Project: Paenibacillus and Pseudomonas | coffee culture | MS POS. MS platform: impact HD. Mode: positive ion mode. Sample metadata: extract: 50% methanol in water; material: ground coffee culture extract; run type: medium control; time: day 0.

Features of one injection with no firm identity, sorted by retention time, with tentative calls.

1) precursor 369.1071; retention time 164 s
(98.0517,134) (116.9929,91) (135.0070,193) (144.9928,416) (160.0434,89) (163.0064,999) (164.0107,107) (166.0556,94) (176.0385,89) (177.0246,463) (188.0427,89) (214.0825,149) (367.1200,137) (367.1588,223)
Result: Candidate ion formulas, none certain: C17H16F3N2O4+ (78% of fragment height). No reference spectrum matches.

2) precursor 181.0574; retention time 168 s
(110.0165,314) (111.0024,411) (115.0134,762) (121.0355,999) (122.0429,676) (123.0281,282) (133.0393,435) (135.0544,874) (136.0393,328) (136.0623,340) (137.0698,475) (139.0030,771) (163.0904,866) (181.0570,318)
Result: Neutral losses: C2H4O2 to 121.0355. Formula: undetermined. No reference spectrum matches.

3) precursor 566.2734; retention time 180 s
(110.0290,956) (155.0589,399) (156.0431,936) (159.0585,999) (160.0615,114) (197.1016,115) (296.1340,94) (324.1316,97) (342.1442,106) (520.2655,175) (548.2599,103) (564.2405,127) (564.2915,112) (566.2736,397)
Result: Neutral losses: H2O to 548.2599, CH2O2 to 520.2655. Formula: undetermined. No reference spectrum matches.

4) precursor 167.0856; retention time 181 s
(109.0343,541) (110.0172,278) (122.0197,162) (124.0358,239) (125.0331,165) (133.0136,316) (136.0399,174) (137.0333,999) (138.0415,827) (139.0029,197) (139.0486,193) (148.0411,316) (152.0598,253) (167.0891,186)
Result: Formula: undetermined. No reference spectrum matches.

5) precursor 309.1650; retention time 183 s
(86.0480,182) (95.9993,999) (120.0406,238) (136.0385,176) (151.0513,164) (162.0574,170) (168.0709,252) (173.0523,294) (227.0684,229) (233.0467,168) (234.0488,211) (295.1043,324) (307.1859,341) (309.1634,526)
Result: Likely calcium adduct ion: CaC10H29N4O2S+.

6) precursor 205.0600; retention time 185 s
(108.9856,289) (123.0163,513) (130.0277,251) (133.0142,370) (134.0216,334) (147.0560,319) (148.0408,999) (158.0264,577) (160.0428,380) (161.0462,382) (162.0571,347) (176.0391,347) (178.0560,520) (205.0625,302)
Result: Neutral losses: C2H5NO2 to 130.0277. Tentative composition C10H9N2O3+. This spectrum alone may not be enough to confirm it. Much of the strong signal is not assigned to this ion.

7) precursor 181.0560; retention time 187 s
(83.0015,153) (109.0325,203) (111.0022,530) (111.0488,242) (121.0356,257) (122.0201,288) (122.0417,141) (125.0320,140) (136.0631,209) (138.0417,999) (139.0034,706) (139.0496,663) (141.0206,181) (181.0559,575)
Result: Formula: undetermined. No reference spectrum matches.

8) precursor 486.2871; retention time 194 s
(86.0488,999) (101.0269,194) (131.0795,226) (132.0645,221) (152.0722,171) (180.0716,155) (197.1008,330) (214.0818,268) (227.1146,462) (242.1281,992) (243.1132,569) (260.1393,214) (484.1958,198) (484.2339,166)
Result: Low-mass fragments fit 132.0645 C5H10NO3+. Formula: undetermined. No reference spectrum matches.

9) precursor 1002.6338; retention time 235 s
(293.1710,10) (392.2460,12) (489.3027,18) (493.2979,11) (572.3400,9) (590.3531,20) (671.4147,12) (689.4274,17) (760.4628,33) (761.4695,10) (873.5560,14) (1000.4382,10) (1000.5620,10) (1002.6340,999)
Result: Formula: undetermined. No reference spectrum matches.

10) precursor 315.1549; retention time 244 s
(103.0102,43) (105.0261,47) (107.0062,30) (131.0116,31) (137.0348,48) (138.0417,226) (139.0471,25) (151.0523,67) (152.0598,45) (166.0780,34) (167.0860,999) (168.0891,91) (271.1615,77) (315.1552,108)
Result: Candidate ion formulas, none certain: C14H23N2O6+ (52% of fragment height). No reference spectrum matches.

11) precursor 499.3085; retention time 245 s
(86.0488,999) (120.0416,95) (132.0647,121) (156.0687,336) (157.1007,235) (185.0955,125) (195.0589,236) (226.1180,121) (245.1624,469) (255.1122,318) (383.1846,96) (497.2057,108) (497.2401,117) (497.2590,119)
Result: Low-mass fragments fit 157.1007 C12H13+, 132.0647 C5H10NO3+. Formula: undetermined. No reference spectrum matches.

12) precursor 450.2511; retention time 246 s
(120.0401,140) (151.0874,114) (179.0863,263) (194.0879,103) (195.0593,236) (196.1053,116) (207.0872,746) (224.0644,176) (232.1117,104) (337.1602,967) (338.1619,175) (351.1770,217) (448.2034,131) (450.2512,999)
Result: Tentative composition C25H32N5O3+.

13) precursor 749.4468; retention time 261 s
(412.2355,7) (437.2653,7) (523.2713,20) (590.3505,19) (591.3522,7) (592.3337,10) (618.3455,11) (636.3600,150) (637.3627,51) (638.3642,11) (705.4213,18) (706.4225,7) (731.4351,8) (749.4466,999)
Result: Formula: undetermined. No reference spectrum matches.

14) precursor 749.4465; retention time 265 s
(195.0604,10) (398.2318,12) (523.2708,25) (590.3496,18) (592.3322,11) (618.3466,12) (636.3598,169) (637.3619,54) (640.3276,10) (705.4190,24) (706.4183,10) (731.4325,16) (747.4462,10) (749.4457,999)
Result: Candidate ion formulas, none certain: C47H56F3N4O+ (89% of fragment height). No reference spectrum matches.

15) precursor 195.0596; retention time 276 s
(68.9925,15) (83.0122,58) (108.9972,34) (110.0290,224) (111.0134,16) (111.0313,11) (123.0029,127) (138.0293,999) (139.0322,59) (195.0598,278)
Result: Formula: undetermined. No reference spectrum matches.

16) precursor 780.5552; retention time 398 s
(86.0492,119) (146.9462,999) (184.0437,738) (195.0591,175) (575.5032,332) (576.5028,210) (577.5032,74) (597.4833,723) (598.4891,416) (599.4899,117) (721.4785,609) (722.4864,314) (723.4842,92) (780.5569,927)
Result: Neutral losses: C3H9N to 721.4785. Tentative composition C42H80NNaO8P+. Likely class: Glycerophospholipids.

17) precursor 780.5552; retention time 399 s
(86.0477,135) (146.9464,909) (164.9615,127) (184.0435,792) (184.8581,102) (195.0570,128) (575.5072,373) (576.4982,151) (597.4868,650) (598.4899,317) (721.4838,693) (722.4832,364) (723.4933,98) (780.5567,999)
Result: Tentative composition C42H80NNaO8P+. Likely class: Glycerophospholipids.

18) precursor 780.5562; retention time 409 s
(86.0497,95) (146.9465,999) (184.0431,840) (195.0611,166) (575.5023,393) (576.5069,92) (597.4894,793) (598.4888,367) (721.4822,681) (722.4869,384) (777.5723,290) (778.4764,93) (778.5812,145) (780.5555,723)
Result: Neutral losses: C3H9N to 721.4822. Tentative composition C42H80NNaO8P+. Likely class: Glycerophospholipids.

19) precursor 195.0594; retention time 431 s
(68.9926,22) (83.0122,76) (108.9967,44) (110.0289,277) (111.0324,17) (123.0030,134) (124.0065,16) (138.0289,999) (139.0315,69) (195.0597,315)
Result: Formula: undetermined. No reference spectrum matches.

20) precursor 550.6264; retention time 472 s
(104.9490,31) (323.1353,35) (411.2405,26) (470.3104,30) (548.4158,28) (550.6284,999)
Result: Reads as inorganic or metal-containing ion. A better scan would help confirm this.

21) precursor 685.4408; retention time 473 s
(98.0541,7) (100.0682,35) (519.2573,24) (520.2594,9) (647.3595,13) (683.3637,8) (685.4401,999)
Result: Tentative composition C42H63NaO4P+. Another ion of the same compound would help confirm this.

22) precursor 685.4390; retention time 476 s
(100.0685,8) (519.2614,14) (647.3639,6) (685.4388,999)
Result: Tentative composition C42H63NaO4P+. Another ion of the same compound would help confirm this.

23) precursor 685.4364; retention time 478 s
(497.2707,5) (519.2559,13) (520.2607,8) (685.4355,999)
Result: Tentative composition C42H63NaO4P+. Another ion of the same compound would help confirm this.

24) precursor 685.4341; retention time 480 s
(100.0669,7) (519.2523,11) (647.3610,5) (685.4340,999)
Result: Tentative composition C42H63NaO4P+. Another ion of the same compound would help confirm this.

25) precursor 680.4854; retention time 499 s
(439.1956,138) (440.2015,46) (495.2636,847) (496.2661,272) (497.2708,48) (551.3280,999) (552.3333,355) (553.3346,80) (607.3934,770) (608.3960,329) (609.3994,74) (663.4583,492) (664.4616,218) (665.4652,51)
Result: Neutral losses: NH3 to 663.4583. Tentatively Tris(2,4-di-tert-butylphenyl)phosphate, CC(C)(C)c1ccc(OP(=O)(Oc2ccc(C(C)(C)C)cc2C(C)(C)C)Oc2ccc(C(C)(C)C)cc2C(C)(C)C)c(C(C)(C)C)c1 (C42H63O4P, [M+NH4]+). Likely class: Organic phosphoric acids and derivatives.
Chance of each structure for C42H63O4P [M+NH4]+: Tris(2,4-di-tert-butylphenyl)phosphate, CC(C)(C)c1ccc(OP(=O)(Oc2ccc(C(C)(C)C)cc2C(C)(C)C)Oc2ccc(C(C)(C)C)cc2C(C)(C)C)c(C(C)(C)C)c1 (0.69) | none of these (0.31)

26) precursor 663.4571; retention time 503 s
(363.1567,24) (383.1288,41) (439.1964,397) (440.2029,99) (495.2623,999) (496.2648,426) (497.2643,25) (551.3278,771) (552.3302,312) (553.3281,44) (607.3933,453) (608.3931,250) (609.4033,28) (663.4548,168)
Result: Neutral losses: C4H8 to 607.3933. [M+H]+ of C42H63O4P, probably Tris(2,4-di-tert-butylphenyl)phosphate, CC(C)(C)c1ccc(OP(=O)(Oc2ccc(C(C)(C)C)cc2C(C)(C)C)Oc2ccc(C(C)(C)C)cc2C(C)(C)C)c(C(C)(C)C)c1. Likely class: Organic phosphoric acids and derivatives.
Chance of each structure for C42H63O4P [M+H]+: Tris(2,4-di-tert-butylphenyl)phosphate, CC(C)(C)c1ccc(OP(=O)(Oc2ccc(C(C)(C)C)cc2C(C)(C)C)Oc2ccc(C(C)(C)C)cc2C(C)(C)C)c(C(C)(C)C)c1 (0.84) | none of these (0.16)

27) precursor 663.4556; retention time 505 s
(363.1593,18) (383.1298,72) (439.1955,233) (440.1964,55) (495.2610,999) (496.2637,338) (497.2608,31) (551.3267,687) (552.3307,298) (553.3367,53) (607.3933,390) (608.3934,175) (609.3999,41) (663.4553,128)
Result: Neutral losses: C4H8 to 607.3933. Tentative composition C42H64O4P+. Another ion of the same compound would help confirm this.

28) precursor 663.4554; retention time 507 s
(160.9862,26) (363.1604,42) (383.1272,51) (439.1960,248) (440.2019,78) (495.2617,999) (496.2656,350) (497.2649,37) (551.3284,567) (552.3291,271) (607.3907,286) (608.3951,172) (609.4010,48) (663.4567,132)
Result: Neutral losses: C4H8 to 607.3907. Tentative composition C42H64O4P+. Another ion of the same compound would help confirm this.

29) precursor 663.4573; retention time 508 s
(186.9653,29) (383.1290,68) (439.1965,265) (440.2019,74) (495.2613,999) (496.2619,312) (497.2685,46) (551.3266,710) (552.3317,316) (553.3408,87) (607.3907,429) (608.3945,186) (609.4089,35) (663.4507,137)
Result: Neutral losses: C4H8 to 607.3907. Tentative composition C42H64O4P+. Another ion of the same compound would help confirm this.
